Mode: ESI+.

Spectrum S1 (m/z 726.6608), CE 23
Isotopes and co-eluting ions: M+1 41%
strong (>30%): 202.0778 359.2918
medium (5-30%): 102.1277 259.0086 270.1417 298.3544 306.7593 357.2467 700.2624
Tentative composition C44H88NO6+. Retention 778 s.

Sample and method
Organism: Homo sapiens
MS platform: Thermo Orbitrap Exploris 240
Preparation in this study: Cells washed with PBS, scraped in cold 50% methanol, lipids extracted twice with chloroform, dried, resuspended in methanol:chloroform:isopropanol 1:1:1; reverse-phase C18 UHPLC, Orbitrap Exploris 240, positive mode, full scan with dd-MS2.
Strain: HFF-hTERT fibroblasts
Material: cultured fibroblast cells
Time: 24 hours post infection
Treatment: HCMV infection (TB40/E-GFP)
Study: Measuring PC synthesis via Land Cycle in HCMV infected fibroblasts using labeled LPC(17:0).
